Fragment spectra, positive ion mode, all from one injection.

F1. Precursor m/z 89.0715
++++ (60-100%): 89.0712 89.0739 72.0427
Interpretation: Ion C3H9N2O+, likely [M+H]+ of C3H8N2O; structure open. Retention 3.6 min.

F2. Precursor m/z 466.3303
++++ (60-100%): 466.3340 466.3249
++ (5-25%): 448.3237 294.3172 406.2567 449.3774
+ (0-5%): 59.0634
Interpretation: Tentative composition C23H49NO6P+. This scan alone may not settle the call. Retention 4.6 min.

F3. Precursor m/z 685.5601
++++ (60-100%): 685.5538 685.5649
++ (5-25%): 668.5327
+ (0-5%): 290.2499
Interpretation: Reads as inorganic or metal-containing ion. Retention 5.1 min.

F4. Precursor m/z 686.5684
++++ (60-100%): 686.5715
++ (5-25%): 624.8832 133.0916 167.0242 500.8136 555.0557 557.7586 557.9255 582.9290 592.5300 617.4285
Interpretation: Reads as inorganic or metal-containing ion. Retention 5.3 min.

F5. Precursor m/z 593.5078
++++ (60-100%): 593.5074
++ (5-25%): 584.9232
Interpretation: Reads as inorganic or metal-containing ion. Retention 5.5 min.

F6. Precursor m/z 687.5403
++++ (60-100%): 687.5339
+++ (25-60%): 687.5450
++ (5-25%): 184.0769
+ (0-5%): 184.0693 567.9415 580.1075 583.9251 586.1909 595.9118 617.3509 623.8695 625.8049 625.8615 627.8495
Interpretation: Tentative composition C38H76N2O6P+. This scan alone may not settle the call. Retention 7.0 min.

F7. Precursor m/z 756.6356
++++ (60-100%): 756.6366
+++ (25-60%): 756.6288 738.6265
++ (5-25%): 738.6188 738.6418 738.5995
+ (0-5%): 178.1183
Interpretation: Tentatively the lipid HexCer 38:1;O2 (C44H85NO8, [M+H]+). This scan alone may not settle the call. Retention 13.6 min.
Peaks:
- m/z 738.6188 C44H84NO7+ (loss of H2O)
- m/z 738.6265 C44H84NO7+ (loss of H2O)
- m/z 756.6288 precursor
- m/z 756.6366 precursor

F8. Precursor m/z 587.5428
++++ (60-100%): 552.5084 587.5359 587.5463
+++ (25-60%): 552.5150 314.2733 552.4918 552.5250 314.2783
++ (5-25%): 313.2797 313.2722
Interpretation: Tentative composition C35H72NO5+. What was isolated is the M+1 isotope of that ion. Retention 13.8 min.

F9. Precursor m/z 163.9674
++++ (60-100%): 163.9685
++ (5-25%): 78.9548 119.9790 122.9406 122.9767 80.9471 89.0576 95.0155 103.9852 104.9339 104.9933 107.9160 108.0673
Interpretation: Reads as inorganic or metal-containing ion. Retention 17.3 min.

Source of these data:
Organism or sample type: Homo sapiens
Preparation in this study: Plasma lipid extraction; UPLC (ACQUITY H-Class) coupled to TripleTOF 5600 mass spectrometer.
Sample metadata: material: plasma; clinical group: healthy control
Project: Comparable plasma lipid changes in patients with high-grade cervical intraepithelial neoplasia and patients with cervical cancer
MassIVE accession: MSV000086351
